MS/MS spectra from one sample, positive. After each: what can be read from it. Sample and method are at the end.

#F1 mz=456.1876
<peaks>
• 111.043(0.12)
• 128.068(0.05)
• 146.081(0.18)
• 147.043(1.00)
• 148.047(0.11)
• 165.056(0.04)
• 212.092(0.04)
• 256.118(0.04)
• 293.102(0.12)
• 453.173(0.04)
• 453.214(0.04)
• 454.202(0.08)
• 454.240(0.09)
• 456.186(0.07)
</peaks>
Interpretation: Ion C21H30NO10+, likely [M+H]+ of C21H29NO10; structure open. Retention time: 2.8 min.
Assigned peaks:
- 111.043: C6H7O2+
- 146.081: C6H12NO3+
- 147.043: C9H7O2+
- 293.102: C15H17O6+
- 456.186: C21H30NO10+ precursor

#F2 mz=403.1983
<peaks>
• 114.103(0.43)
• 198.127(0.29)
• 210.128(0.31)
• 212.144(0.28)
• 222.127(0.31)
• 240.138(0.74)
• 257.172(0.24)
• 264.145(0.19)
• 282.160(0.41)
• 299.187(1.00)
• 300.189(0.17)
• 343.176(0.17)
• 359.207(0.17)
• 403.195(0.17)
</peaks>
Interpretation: Mass differences fit CO2 to 359.207, C2H4O2 to 343.176. Formula: undetermined. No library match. Retention time: 2.9 min.

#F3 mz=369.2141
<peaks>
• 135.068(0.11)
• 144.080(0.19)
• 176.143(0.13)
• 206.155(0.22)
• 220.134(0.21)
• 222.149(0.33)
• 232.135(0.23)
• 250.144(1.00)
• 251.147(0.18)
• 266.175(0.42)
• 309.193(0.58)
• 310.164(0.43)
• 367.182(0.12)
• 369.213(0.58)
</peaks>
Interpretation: Mass differences fit C2H4O2 to 309.193. Fragments with one fitting formula: 144.080 C10H10N+. Tentative formulas, best first: C17H29N4O5+ (69% of fragment height). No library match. Retention time: 2.9 min.

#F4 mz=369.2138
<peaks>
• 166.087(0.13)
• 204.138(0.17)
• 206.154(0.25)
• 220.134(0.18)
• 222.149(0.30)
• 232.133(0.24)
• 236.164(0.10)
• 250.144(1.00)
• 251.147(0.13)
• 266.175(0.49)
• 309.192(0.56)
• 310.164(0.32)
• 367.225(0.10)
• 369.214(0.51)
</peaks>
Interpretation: Mass differences fit C2H4O2 to 309.192. Fragments with one fitting formula: 166.087 C9H12NO2+. Tentative formulas, best first: C17H29N4O5+ (75% of fragment height). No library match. Retention time: 2.9 min.

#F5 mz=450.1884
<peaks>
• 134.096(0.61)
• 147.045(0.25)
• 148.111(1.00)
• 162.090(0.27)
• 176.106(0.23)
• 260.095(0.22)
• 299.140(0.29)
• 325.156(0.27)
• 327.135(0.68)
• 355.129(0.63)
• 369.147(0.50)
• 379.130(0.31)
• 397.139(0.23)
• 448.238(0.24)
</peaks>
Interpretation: Fragments with one fitting formula: 148.111 C10H14N+, 134.096 C9H12N+. Formula: undetermined. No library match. Retention time: 2.9 min.

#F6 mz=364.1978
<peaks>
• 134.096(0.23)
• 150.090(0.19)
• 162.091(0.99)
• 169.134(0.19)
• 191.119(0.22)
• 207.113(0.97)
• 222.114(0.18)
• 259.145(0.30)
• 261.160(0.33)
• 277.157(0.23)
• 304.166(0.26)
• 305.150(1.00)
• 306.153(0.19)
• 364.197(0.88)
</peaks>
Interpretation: Ion C17H26N5O4+, likely [M+H]+ of C17H25N5O4; structure open. A better scan would help confirm this. Retention time: 3.0 min.
Assigned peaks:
- 134.096: C9H12N+
- 150.090: C7H10N4+•
- 162.091: C10H12NO+
- 169.134: C9H17N2O+
- 191.119: C11H15N2O+
- 207.113: C11H15N2O2+
- 222.114: C15H14N2+•
- 259.145: C15H19N2O2+
- 261.160: C15H21N2O2+
- 304.166: C16H22N3O3+
- 305.150: C16H21N2O4+
- 364.197: C17H26N5O4+ precursor

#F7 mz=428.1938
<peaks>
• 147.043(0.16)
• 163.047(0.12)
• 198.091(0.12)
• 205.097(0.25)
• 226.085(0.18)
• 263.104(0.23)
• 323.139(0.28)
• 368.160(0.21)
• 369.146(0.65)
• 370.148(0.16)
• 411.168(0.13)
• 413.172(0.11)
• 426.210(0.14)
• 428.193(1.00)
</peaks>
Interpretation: Mass differences fit NH3 to 411.168. Formula: undetermined. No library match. Retention time: 3.0 min.

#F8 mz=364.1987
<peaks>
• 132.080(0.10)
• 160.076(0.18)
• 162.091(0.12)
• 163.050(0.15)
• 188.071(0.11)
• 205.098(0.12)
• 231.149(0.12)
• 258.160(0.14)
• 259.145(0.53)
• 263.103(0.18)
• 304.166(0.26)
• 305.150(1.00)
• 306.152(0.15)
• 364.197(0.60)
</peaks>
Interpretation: Ion C17H26N5O4+, likely [M+H]+ of C17H25N5O4; structure open. Retention time: 3.1 min.
Assigned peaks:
- 132.080: C9H10N+
- 160.076: C10H10NO+
- 162.091: C10H12NO+
- 163.050: C8H7N2O2+
- 188.071: C11H10NO2+
- 205.098: C11H13N2O2+
- 231.149: C14H19N2O+
- 258.160: C15H20N3O+
- 259.145: C15H19N2O2+
- 263.103: C13H15N2O4+
- 304.166: C16H22N3O3+
- 305.150: C16H21N2O4+
- 364.197: C17H26N5O4+ precursor

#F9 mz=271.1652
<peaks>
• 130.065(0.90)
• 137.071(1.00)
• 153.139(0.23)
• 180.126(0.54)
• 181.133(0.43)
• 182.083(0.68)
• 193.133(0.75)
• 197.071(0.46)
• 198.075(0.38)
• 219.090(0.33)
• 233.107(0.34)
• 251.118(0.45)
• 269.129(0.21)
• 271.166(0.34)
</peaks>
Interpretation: Fragments with one fitting formula: 153.139 C9H17N2+, 137.071 C7H9N2O+. Tentative formulas, best first: C13H23N2O4+ (55% of fragment height). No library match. Retention time: 3.1 min.

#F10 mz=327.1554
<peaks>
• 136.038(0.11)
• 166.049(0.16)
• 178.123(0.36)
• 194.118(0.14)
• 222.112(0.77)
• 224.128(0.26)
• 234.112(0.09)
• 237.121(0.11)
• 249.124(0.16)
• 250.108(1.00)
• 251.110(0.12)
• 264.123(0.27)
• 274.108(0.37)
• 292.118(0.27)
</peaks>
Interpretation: Ion formula probably C15H23N2O6+. Retention time: 3.1 min.
Assigned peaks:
- 166.049: C8H8NO3+
- 178.123: C11H16NO+
- 194.118: C11H16NO2+
- 222.112: C12H16NO3+
- 224.128: C12H18NO3+
- 234.112: C13H16NO3+
- 249.124: C13H17N2O3+
- 250.108: C13H16NO4+
- 264.123: C14H18NO4+
- 274.108: C15H16NO4+
- 292.118: C15H18NO5+

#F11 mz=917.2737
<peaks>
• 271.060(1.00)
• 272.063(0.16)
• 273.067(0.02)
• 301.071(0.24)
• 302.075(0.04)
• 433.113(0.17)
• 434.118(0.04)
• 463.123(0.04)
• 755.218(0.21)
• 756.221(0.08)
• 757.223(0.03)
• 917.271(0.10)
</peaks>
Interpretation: Ion C43H49O22+, likely [M]+ of C43H49O22; structure open. Class: Flavonoids. Retention time: 3.3 min.
Assigned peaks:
- 271.060: C15H11O5+
- 301.071: C16H13O6+
- 433.113: C21H21O10+
- 463.123: C22H23O11+
- 755.218: C37H39O17+
- 917.271: C43H49O22+ precursor
Candidates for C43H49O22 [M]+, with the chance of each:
- Pelargonidin 3-(4'''-feruloylrutinoside)-5-glucoside, COc1cc(C=CC(=O)OC2C(C)OC(OCC3OC(Oc4cc5c(OC6OC(CO)C(O)C(O)C6O)cc(O)cc5[o+]c4-c4ccc(O)cc4)C(O)C(O)C3O)C(O)C2O)ccc1O, p=27%
- not listed, p=73%

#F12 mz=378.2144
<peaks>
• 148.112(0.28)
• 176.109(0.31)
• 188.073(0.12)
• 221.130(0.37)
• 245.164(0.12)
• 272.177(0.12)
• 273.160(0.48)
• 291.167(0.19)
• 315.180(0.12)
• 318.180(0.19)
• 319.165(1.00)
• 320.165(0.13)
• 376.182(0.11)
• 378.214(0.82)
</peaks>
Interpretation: Ion formula probably C18H28N5O4+. Retention time: 3.4 min.
Assigned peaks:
- 148.112: C10H14N+
- 245.164: C15H21N2O+
- 272.177: C16H22N3O+
- 273.160: C16H21N2O2+
- 315.180: C17H23N4O2+
- 318.180: C17H24N3O3+
- 319.165: C17H23N2O4+
- 378.214: C18H28N5O4+ precursor

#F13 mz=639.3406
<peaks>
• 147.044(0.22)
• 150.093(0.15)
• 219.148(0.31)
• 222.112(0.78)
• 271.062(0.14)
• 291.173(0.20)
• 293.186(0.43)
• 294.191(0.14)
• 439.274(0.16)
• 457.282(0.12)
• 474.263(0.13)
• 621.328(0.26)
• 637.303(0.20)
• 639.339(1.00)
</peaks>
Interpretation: Mass differences fit H2O to 621.328. Formula: undetermined. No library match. Retention time: 3.4 min.

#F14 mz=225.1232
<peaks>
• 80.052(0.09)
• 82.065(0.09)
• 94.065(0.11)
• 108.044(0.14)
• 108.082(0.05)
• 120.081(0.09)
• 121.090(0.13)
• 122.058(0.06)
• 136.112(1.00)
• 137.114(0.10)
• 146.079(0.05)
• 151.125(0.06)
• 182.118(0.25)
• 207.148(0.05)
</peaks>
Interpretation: Ion C11H17N2O3+, likely [M+H]+ of C11H16N2O3; structure open. A better scan would help confirm this. Retention time: 3.4 min.
Assigned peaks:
- 82.065: C5H8N+
- 94.065: C6H8N+
- 108.044: C6H6NO+
- 120.081: C8H10N+
- 136.112: C9H14N+

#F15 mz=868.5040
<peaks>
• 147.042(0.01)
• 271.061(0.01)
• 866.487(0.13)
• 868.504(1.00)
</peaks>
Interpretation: Ion formula probably C44H71N5NaO11+. Retention time: 3.7 min.

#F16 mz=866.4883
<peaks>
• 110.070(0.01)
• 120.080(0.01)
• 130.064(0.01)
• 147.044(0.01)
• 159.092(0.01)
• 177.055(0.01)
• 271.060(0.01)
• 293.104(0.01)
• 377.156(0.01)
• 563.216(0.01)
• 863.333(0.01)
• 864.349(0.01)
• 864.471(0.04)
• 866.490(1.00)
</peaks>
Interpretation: Fragments with one fitting formula: 159.092 C10H11N2+, 120.080 C8H10N+. Formula: undetermined. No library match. Retention time: 3.7 min.

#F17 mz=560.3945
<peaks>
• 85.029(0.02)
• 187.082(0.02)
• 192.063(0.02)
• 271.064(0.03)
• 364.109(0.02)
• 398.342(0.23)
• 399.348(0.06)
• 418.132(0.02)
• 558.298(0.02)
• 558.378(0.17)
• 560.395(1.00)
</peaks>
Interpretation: Ion formula probably C33H54NO6+. Retention time: 4.0 min.
Assigned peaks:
- 85.029: C4H5O2+
- 398.342: C27H44NO+
- 560.395: C33H54NO6+ precursor

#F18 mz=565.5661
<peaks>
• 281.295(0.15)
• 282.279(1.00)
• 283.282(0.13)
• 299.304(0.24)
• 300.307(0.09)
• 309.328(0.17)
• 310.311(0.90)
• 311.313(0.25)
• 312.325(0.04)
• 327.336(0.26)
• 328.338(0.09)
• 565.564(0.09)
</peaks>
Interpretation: [M+H]+ of C36H72N2O2; probably N-[2-(hexadecanoylamino)ethyl]octadecanamide, CCCCCCCCCCCCCCCCCC(=O)NCCNC(=O)CCCCCCCCCCCCCCC or a near isomer. Retention time: 9.8 min.
Assigned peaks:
- 281.295: C18H37N2+
- 282.279: C18H36NO+
- 310.311: C20H40NO+
- 312.325: C20H42NO+
- 327.336: C20H43N2O+
- 565.564: C36H73N2O2+ precursor
Candidates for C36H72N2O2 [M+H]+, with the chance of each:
- N-[2-(hexadecanoylamino)ethyl]octadecanamide, CCCCCCCCCCCCCCCCCC(=O)NCCNC(=O)CCCCCCCCCCCCCCC, p=73%
- not listed, p=27%

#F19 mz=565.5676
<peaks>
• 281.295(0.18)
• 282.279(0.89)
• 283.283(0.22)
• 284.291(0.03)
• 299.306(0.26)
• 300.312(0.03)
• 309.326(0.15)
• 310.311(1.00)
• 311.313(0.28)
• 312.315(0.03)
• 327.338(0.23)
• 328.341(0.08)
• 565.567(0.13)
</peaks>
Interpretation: [M+H]+ of C36H72N2O2; probably N-[2-(hexadecanoylamino)ethyl]octadecanamide, CCCCCCCCCCCCCCCCCC(=O)NCCNC(=O)CCCCCCCCCCCCCCC or a near isomer. Retention time: 9.8 min.
Assigned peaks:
- 281.295: C18H37N2+
- 282.279: C18H36NO+
- 299.306: C18H39N2O+
- 309.326: C20H41N2+
- 310.311: C20H40NO+
- 327.338: C20H43N2O+
- 565.567: C36H73N2O2+ precursor
Candidates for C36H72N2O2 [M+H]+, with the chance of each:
- N-[2-(hexadecanoylamino)ethyl]octadecanamide, CCCCCCCCCCCCCCCCCC(=O)NCCNC(=O)CCCCCCCCCCCCCCC, p=73%
- not listed, p=27%

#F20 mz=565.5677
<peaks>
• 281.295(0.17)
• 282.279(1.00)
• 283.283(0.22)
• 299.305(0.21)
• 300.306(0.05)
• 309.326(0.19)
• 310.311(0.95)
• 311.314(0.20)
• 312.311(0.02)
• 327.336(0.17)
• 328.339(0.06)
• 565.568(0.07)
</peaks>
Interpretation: [M+H]+ of C36H72N2O2; probably N-[2-(hexadecanoylamino)ethyl]octadecanamide, CCCCCCCCCCCCCCCCCC(=O)NCCNC(=O)CCCCCCCCCCCCCCC or a near isomer. Retention time: 9.8 min.
Assigned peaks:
- 281.295: C18H37N2+
- 282.279: C18H36NO+
- 299.305: C18H39N2O+
- 309.326: C20H41N2+
- 310.311: C20H40NO+
- 327.336: C20H43N2O+
- 565.568: C36H73N2O2+ precursor
Candidates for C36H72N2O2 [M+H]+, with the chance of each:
- N-[2-(hexadecanoylamino)ethyl]octadecanamide, CCCCCCCCCCCCCCCCCC(=O)NCCNC(=O)CCCCCCCCCCCCCCC, p=73%
- not listed, p=27%

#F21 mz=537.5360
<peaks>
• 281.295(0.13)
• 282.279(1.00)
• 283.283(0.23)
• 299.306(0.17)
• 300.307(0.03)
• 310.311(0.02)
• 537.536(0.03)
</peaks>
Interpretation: [M+H]+ of C34H68N2O2; a weak lead is N-[2-(hexadecanoylamino)ethyl]hexadecanamide, CCCCCCCCCCCCCCCC(=O)NCCNC(=O)CCCCCCCCCCCCCCC or something close to it. Retention time: 11.5 min.
Assigned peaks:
- 281.295: C18H37N2+
- 282.279: C18H36NO+
- 299.306: C18H39N2O+
- 537.536: C34H69N2O2+ precursor
Candidates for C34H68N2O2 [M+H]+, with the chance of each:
- N-[2-(hexadecanoylamino)ethyl]hexadecanamide, CCCCCCCCCCCCCCCC(=O)NCCNC(=O)CCCCCCCCCCCCCCC, p=68%
- not listed, p=32%

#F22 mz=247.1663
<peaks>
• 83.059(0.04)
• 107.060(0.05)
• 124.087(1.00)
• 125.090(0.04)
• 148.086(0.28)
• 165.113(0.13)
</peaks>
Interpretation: Ion formula probably C12H19N6+. Retention time: 12.2 min.
Assigned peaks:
- 83.059: C4H7N2+
- 107.060: C6H7N2+
- 124.087: C6H10N3+
- 165.113: C8H13N4+

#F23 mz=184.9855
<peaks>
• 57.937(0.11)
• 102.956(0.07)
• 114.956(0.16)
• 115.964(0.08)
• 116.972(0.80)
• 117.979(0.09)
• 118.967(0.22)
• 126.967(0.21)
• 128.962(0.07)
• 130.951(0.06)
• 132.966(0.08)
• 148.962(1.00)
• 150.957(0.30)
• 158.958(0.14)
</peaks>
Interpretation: Likely inorganic or metal-containing ion. Retention time: 12.2 min.

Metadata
Species: Solanum tuberosum
Mass spectrometer: maXis
Preparation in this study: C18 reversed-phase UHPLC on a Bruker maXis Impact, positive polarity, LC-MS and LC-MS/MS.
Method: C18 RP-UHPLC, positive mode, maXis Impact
Dataset: Food potato 2018
Tags: Food, potato
Repository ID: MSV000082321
